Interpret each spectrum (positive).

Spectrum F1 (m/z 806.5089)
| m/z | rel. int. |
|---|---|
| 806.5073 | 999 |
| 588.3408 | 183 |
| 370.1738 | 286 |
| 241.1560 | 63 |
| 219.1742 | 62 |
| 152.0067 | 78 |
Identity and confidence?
Main product ions: 588.3408 C33H47N3NaO5+, 370.1738 C18H25N3NaO4+. Tentatively CC(C)Cc1cc(Cn2c(=O)n(Cc3cc(CC(C)C)c(O)c(C(C)(C)C)c3)c(=O)n(Cc3cc(CC(C)C)c(O)c(C(C)(C)C)c3)c2=O)cc(C(C)(C)C)c1O or a related isomer (C48H69N3O6, [M+Na]+). Likely class: Benzene and substituted derivatives. (p = 0.51). RT 2457 s.
Candidates for C48H69N3O6 [M+Na]+, with the chance of each: Irganox 3114, CC(C)(C)c1cc(Cn2c(=O)n(Cc3cc(C(C)(C)C)c(O)c(C(C)(C)C)c3)c(=O)n(Cc3cc(C(C)(C)C)c(O)c(C(C)(C)C)c3)c2=O)cc(C(C)(C)C)c1O (0.30); CC(C)Cc1cc(Cn2c(=O)n(Cc3cc(CC(C)C)c(O)c(C(C)(C)C)c3)c(=O)n(Cc3cc(CC(C)C)c(O)c(C(C)(C)C)c3)c2=O)cc(C(C)(C)C)c1O (0.03); other (0.67)

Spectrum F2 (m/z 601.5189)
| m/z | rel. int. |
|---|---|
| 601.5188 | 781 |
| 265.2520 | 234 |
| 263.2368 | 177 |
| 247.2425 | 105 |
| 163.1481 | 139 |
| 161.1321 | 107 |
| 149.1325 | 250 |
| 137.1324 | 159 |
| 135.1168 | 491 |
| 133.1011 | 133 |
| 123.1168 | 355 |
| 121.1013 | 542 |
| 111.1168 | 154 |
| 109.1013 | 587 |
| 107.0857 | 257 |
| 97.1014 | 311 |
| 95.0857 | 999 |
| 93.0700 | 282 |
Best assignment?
Fragment formulas: 121.1013 C9H13+, 109.1013 C8H13+, 95.0857 C7H11+. C39H69O4+; most likely C39H70O5 as [M+H-H2O]+. No structure assigned. (p = 0.84). RT 2496 s.

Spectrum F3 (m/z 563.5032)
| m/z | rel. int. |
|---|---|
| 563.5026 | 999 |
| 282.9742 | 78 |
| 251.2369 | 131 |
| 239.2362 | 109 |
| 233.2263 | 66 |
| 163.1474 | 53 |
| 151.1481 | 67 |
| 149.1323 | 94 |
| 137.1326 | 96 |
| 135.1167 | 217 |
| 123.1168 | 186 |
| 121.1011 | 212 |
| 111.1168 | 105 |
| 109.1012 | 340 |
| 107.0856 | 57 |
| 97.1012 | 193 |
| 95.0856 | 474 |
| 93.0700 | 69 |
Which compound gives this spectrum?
Assigned ions: 135.1167 C10H15+, 121.1011 C9H13+, 109.1012 C8H13+, 95.0856 C7H11+. Ion formula probably C36H67O4+. RT 2506 s.

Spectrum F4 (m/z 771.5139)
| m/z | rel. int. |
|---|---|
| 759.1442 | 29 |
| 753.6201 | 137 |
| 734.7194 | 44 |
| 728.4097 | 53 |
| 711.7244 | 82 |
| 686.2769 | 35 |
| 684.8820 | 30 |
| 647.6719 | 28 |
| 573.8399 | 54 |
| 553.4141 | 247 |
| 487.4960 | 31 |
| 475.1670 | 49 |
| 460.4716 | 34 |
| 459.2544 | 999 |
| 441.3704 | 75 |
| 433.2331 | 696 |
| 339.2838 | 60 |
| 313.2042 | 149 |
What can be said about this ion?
Fragment formulas: 441.3704 C28H50NaO2+, 433.2331 C19H39NaO7P+. Ion formula probably C40H77NaO10P+. RT 2542 s.

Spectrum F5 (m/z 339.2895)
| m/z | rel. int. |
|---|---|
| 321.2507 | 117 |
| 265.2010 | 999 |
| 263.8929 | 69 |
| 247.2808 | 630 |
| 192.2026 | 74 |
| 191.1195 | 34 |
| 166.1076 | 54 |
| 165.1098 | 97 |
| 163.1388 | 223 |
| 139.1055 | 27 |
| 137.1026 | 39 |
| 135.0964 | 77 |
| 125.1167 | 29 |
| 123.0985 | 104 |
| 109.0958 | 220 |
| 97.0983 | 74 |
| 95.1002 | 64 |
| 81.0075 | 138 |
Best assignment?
Composition C21H39O3+; not identified further. A better scan would help confirm this. Much of the strong signal is not assigned to this ion. RT 2548 s.

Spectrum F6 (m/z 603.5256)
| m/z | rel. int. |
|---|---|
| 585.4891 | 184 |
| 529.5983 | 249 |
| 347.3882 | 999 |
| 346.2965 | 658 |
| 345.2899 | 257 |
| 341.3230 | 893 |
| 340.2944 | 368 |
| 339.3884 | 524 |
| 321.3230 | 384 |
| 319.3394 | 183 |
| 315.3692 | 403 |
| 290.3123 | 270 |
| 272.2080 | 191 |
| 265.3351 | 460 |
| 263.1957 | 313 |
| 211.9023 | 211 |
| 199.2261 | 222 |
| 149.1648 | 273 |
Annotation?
Ion formula probably C39H69O4+. What was isolated is the M+2 isotope of that ion. RT 2555 s.

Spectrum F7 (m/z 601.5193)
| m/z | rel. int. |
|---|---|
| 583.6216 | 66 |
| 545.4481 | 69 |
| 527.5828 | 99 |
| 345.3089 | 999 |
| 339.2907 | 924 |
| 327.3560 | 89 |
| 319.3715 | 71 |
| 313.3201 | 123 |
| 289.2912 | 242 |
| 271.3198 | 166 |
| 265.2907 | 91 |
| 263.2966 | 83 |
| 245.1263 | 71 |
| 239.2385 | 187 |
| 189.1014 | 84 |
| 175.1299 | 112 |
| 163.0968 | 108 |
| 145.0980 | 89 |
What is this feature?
Peaks explained: 339.2907 C21H39O3+, 163.0968 C7H15O4+. Ion formula probably C39H69O4+. RT 2558 s.

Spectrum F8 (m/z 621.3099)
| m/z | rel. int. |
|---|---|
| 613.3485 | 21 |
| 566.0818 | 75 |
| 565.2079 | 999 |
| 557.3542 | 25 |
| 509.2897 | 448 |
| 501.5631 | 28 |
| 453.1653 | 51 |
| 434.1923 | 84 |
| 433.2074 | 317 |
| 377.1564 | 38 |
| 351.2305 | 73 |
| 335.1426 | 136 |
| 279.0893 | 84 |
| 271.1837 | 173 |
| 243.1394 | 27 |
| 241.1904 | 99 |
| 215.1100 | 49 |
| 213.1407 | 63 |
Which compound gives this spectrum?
Composition C33H51O7P2+; not identified further. A better scan would help confirm this. RT 2578 s.

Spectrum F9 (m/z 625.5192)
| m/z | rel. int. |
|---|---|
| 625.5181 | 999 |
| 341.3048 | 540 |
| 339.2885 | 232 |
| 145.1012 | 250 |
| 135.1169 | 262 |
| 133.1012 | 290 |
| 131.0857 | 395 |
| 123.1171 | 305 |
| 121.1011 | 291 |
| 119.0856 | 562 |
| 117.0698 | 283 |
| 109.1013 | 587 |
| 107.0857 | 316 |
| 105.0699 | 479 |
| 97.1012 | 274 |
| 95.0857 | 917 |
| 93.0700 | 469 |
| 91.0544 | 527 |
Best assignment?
Peaks explained: 109.1013 C8H13+, 95.0857 C7H11+. Ion formula probably C41H69O4+. RT 2585 s.

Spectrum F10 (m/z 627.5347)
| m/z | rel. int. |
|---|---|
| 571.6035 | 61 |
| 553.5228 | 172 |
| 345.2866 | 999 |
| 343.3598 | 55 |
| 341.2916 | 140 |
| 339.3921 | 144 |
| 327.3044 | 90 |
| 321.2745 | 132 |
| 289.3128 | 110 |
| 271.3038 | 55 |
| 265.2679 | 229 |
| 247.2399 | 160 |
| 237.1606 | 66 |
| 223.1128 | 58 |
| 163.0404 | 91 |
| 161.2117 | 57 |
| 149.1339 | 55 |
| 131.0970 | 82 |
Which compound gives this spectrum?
Composition C41H71O4+; not identified further. A better scan would help confirm this. RT 2586 s.

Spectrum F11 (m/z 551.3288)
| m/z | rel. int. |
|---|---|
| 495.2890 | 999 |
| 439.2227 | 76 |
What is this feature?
Composition C34H48O4P+; not identified further. A better scan would help confirm this. Much of the strong signal is not assigned to this ion. RT 2588 s.

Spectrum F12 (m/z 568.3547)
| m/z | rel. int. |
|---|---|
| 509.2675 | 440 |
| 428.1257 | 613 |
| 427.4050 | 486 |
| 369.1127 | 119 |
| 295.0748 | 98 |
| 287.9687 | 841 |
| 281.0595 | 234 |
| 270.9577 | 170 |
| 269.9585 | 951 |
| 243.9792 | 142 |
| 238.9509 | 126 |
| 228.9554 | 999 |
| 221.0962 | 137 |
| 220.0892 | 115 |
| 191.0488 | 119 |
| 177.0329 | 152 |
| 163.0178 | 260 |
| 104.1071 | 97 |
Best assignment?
Ion formula probably C34H51NO4P+. This ion alone may not settle the call. Much of the strong signal is not assigned to this ion. RT 2591 s.

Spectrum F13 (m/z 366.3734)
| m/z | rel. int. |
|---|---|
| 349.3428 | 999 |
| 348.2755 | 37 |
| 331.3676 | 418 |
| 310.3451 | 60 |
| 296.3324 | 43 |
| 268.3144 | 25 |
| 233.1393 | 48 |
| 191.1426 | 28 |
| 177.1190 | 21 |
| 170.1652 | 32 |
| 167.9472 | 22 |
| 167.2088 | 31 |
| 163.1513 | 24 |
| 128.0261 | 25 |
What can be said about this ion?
Composition C24H48NO+; not identified further. A better scan would help confirm this. RT 2597 s.

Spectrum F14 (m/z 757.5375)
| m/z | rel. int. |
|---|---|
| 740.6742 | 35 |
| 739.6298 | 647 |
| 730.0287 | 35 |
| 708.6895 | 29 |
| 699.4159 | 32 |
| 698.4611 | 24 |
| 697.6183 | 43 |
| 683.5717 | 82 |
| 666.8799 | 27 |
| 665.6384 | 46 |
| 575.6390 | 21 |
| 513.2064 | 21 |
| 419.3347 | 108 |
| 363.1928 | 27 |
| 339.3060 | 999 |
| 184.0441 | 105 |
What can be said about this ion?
Ion formula probably C42H78O9P+. A better scan would help confirm this. (p = 0.72). RT 2608 s.

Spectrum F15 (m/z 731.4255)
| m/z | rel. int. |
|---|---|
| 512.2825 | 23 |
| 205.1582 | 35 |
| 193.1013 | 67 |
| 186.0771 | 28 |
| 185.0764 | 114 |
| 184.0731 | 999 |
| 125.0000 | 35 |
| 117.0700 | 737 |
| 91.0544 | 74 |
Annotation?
By mass alone: 117.0700 C9H9+, 91.0544 C7H7+. RT 2621 s.

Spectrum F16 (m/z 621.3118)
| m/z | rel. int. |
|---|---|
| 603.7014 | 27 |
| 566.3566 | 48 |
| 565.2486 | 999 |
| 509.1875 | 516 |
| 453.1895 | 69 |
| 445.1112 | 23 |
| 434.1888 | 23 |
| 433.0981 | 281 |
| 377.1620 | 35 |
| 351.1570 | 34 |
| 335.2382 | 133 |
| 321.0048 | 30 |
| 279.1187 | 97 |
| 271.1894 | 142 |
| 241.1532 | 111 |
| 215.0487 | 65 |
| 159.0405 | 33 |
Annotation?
Precursor loses C4H8 to 565.2486. Ion formula probably C33H51O7P2+. A better scan would help confirm this. (p = 0.71). RT 2640 s.

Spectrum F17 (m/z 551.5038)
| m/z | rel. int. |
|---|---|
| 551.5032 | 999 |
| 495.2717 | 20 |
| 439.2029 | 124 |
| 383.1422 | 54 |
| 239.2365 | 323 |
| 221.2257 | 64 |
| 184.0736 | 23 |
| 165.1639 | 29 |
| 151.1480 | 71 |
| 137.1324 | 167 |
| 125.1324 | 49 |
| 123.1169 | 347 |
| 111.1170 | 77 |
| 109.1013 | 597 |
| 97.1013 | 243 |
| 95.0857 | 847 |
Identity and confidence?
Assigned ions: 109.1013 C8H13+, 95.0857 C7H11+. Composition C35H67O4+; not identified further. Likely class: Glycerolipids. (p = 1.00). RT 2657 s.

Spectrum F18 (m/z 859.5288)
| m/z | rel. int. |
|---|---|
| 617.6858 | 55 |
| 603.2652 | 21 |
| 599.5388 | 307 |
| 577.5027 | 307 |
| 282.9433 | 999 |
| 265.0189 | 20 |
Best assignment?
Ion formula probably C43H81NaO13P+. A better scan would help confirm this. Much of the strong signal is not assigned to this ion. RT 2688 s.

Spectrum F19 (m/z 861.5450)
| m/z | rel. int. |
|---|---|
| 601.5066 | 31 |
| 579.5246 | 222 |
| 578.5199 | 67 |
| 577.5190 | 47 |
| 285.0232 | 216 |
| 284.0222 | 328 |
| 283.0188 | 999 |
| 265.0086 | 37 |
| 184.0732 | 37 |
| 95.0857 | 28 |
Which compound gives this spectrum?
A weak lead: PI 34:0, C43H83O13P, [M+Na]+. (p = 0.50). RT 2697 s.

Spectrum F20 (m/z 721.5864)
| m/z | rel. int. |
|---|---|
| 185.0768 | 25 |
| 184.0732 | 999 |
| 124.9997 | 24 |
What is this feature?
C39H82N2O7P+; most likely C39H81N2O7P as [M+H]+. No structure assigned. (p = 0.85). RT 2733 s.

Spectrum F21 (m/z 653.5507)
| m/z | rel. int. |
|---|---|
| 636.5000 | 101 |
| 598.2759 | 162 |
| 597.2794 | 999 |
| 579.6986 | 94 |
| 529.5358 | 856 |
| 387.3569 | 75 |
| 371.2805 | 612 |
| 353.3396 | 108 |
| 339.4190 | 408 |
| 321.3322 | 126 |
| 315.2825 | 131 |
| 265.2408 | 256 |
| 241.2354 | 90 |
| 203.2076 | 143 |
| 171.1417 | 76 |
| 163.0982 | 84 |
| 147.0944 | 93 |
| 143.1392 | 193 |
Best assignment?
Composition C43H73O4+; not identified further. A better scan would help confirm this. RT 2742 s.

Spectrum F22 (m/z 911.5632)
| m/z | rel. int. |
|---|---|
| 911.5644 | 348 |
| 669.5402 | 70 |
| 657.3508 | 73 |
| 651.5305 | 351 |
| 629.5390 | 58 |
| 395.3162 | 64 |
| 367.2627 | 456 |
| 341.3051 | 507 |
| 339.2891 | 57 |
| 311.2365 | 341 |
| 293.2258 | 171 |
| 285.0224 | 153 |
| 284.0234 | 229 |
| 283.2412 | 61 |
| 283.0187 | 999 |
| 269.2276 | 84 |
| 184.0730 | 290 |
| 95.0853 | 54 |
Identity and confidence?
Ion formula probably C49H84O13P+. A better scan would help confirm this. (p = 0.70). RT 2745 s.

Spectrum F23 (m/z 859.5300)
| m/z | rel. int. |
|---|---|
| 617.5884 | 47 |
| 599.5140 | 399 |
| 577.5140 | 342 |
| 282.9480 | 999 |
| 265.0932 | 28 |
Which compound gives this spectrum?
Fragments: 617.5884 C41H77O3+, 282.9480 C6H4O11P+. Ion formula probably C43H81NaO13P+. (p = 0.61). RT 2748 s.

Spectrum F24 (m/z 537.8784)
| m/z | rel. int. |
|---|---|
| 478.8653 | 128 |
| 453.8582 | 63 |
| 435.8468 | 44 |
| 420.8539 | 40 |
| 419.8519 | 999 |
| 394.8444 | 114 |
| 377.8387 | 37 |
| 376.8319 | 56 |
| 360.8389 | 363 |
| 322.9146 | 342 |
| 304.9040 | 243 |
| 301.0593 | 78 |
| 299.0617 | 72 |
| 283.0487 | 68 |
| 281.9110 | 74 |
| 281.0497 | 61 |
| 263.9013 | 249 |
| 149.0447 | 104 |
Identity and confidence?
Likely inorganic or metal-containing ion. (p = 0.80). RT 2757 s.

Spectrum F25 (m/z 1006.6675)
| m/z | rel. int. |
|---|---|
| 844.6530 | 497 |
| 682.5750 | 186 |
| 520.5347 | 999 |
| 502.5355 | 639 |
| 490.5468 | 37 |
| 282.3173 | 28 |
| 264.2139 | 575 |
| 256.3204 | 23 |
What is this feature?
Ion formula probably C52H96NO17+. A better scan would help confirm this. Much of the strong signal is not assigned to this ion. RT 2783 s.

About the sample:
Organism: Homo sapiens
Acquired on: LTQ Orbitrap Velos
Preparation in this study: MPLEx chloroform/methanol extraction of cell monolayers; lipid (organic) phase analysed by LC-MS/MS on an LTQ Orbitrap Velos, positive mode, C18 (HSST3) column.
Strain: Calu-3
Treatment: mock infection
Method: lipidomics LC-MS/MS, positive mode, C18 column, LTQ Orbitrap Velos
Material: cultured lung cells, lipid extract
Extract: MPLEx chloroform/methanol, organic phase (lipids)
Time: 0 h
Study: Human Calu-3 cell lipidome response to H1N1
